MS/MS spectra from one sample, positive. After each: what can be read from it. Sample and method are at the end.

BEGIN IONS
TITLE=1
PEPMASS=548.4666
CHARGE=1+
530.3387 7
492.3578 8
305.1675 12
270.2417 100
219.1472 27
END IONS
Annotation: Ranked ion formulas (unconfirmed): C34H62NO4+ 0.49. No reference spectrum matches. It comes off at 918 s.

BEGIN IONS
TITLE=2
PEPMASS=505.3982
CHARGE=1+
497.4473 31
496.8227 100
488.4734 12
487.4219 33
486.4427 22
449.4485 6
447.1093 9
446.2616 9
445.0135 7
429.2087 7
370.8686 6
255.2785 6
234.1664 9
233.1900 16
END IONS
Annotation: Reads as siloxane background ion. This scan alone may not settle the call. Confidence 0.93. It comes off at 947 s.

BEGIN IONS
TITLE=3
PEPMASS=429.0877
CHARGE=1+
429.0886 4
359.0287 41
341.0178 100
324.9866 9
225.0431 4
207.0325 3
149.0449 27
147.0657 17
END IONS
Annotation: Reads as siloxane background ion. Confidence 0.95. It comes off at 974 s.

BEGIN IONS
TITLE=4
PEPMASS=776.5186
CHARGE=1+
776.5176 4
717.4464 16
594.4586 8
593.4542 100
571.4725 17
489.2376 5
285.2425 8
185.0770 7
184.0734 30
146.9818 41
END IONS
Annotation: Tentatively the lipid PC 34:4 (C42H76NO8P, [M+Na]+). Confidence 0.53. It comes off at 979 s.
Peak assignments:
- 146.9818 = C2H5NaO4P+
- 285.2425 = C17H33O3+
- 489.2376 = C25H39NaO6P+
- 571.4725 = C37H63O4+
- 717.4464 = C39H67NaO8P+
- 776.5176 = C42H76NNaO8P+ precursor

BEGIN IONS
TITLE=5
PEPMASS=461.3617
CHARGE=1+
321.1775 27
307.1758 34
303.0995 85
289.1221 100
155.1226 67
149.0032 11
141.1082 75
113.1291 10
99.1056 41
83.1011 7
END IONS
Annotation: Ion formula C29H49O4+; adduct and structure open. This scan alone may not settle the call. Some main peaks are unassigned, so the spectrum may be mixed. It comes off at 984 s.

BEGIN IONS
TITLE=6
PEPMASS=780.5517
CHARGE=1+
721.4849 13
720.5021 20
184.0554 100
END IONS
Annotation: Ion formula probably C44H79NO8P+. This scan alone may not settle the call. Some main peaks are unassigned, so the spectrum may be mixed. It comes off at 1008 s.

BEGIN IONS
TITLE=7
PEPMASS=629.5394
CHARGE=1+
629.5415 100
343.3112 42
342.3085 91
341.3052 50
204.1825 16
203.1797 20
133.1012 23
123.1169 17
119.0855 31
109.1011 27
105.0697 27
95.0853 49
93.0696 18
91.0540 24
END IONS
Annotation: Ion formula probably C41H71O4+. Likely class: Glycerolipids. What was isolated is the M+2 isotope of that ion. Confidence 0.84. It comes off at 1015 s.

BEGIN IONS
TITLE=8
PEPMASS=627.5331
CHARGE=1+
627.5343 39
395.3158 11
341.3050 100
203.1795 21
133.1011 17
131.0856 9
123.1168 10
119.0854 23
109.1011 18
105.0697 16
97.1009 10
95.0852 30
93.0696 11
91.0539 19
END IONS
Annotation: Ion formula probably C41H71O4+. It comes off at 1020 s.
Peak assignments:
- 91.0539 = C7H7+
- 93.0696 = C7H9+
- 95.0852 = C7H11+
- 97.1009 = C7H13+
- 105.0697 = C8H9+
- 109.1011 = C8H13+
- 119.0854 = C9H11+
- 123.1168 = C9H15+
- 131.0856 = C10H11+
- 133.1011 = C10H13+
- 203.1795 = C15H23+
- 341.3050 = C21H41O3+
- 395.3158 = C24H43O4+
- 627.5343 = C41H71O4+ precursor

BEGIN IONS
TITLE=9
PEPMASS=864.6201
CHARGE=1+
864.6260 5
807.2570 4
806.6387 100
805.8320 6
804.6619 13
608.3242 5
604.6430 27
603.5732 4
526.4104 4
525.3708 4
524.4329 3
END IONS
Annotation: Ion formula probably C46H90NO11S+. This scan alone may not settle the call. It comes off at 1027 s.

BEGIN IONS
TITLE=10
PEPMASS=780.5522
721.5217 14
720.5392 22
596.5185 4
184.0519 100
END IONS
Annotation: Probably PC 36:5, C44H78NO8P, as [M+H]+. Confidence 0.80. It comes off at 1041 s.

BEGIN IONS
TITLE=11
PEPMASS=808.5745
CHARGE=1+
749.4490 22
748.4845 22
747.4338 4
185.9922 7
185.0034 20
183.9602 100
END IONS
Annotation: Ion formula probably C46H81NO8P+. What was isolated is the M+2 isotope of that ion. It comes off at 1047 s.

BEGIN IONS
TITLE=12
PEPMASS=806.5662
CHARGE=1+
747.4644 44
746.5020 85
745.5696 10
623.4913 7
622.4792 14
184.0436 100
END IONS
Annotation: Tentatively the lipid PC 38:6 (C46H80NO8P, [M+H]+). Some main peaks are unassigned, so the spectrum may be mixed. It comes off at 1048 s.

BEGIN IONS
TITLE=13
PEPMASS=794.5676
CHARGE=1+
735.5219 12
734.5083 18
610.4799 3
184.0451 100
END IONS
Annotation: Ion formula probably C45H81NO8P+. This scan alone may not settle the call. It comes off at 1073 s.

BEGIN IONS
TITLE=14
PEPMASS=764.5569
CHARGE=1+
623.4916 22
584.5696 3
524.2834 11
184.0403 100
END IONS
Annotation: Ion formula probably C44H79NO7P+. This scan alone may not settle the call. It comes off at 1092 s.

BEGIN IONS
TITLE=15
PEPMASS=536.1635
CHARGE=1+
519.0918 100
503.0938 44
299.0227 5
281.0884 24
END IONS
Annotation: Reads as siloxane background ion. This scan alone may not settle the call. Confidence 0.93. It comes off at 1108 s.

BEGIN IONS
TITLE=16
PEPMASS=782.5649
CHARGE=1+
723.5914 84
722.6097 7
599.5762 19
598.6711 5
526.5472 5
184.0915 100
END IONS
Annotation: Ion formula probably C44H81NO8P+. This scan alone may not settle the call. Some main peaks are unassigned, so the spectrum may be mixed. It comes off at 1125 s.

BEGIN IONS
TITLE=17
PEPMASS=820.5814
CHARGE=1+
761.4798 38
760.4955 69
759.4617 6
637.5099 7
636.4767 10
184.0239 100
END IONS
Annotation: Ion formula probably C47H83NO8P+. This scan alone may not settle the call. Confidence 0.78. It comes off at 1149 s.
Peak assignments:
- 184.0239 = C7H6NO5+
- 636.4767 = C37H67NO5P+

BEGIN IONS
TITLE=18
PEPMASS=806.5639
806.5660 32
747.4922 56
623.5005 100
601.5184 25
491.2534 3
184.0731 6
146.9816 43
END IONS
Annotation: Probably PC 36:3, C44H82NO8P, as [M+Na]+. Confidence 0.84. It comes off at 1158 s.
Peak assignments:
- 146.9816 = C2H5NaO4P+
- 747.4922 = C41H73NaO8P+
- 806.5660 = C44H82NNaO8P+ precursor

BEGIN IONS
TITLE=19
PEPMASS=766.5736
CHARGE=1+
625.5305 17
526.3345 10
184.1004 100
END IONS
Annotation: Ion formula probably C44H81NO7P+. Likely class: Glycerophospholipids. This scan alone may not settle the call. Confidence 0.90. It comes off at 1162 s.
Peak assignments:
- 625.5305 = C38H74O4P+

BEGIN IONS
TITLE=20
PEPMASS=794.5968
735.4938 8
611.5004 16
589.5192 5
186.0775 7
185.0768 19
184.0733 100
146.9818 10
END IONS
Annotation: Tentatively the lipid PC O-38:6 (C46H82NO7P, [M+H]+). What was isolated is the M+2 isotope of that ion. Confidence 0.66. It comes off at 1179 s.

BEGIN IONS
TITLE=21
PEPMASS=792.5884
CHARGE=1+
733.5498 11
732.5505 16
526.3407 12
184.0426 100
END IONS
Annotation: Ion formula probably C46H83NO7P+. Confidence 0.74. It comes off at 1180 s.
Peak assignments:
- 526.3407 = C29H51O6P+•
- 733.5498 = C44H78O6P+

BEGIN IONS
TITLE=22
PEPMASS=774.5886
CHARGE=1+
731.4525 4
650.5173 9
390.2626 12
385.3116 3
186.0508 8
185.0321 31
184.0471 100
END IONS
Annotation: Ion formula probably C46H80NO8+. This scan alone may not settle the call. Some main peaks are unassigned, so the spectrum may be mixed. It comes off at 1188 s.

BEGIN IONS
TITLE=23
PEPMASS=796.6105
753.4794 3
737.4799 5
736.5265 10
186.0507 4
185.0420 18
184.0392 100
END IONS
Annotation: Probably PC O-38:5, C46H84NO7P, as [M+H]+. What was isolated is the M+2 isotope of that ion. Confidence 0.84. It comes off at 1190 s.

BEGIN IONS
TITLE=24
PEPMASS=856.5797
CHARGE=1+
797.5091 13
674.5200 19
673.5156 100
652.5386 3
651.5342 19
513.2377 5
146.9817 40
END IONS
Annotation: Tentatively the lipid PC 40:6 (C48H84NO8P, [M+Na]+). Confidence 0.61. It comes off at 1202 s.
Peak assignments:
- 146.9817 = C2H5NaO4P+
- 513.2377 = C27H39NaO6P+
- 797.5091 = C45H75NaO8P+

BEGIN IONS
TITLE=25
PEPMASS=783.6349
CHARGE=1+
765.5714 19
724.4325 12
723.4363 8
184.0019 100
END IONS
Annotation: Ion formula C45H88N2O6P+; adduct and structure open. This scan alone may not settle the call. It comes off at 1227 s.

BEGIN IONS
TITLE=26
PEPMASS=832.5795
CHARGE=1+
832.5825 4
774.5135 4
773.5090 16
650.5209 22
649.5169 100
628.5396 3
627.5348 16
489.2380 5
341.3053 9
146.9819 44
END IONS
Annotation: Tentatively the lipid PC 38:4 (C46H84NO8P, [M+Na]+). Confidence 0.50. It comes off at 1232 s.
Peak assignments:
- 146.9819 = C2H5NaO4P+
- 341.3053 = C21H41O3+
- 489.2380 = C25H39NaO6P+
- 773.5090 = C43H75NaO8P+
- 832.5825 = C46H84NNaO8P+ precursor

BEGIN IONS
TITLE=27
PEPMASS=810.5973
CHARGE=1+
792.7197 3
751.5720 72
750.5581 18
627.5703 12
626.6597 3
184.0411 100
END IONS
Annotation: Ion formula probably C46H85NO8P+. This scan alone may not settle the call. It comes off at 1238 s.

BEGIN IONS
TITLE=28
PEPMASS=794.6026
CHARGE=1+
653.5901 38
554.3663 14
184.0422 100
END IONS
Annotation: Ion formula probably C46H85NO7P+. This scan alone may not settle the call. It comes off at 1250 s.

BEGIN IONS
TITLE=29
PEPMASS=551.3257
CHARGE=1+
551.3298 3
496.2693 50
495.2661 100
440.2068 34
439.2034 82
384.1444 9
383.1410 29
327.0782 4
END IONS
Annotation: Ion formula probably C34H48O4P+. This scan alone may not settle the call. Confidence 0.73. It comes off at 1256 s.
Candidates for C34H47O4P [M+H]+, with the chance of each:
- bis(2,4-ditert-butylphenyl) phenyl phosphate, CC(C)(C)c1ccc(OP(=O)(Oc2ccccc2)Oc2ccc(C(C)(C)C)cc2C(C)(C)C)c(C(C)(C)C)c1: 0.17
- not listed: 0.83
Peak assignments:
- 327.0782 = C18H16O4P+
- 383.1410 = C22H24O4P+
- 439.2034 = C26H32O4P+
- 495.2661 = C30H40O4P+
- 551.3298 = C34H48O4P+ precursor

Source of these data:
Source: Homo sapiens
Material: plasma
Extract: modified Folch chloroform/methanol
Method: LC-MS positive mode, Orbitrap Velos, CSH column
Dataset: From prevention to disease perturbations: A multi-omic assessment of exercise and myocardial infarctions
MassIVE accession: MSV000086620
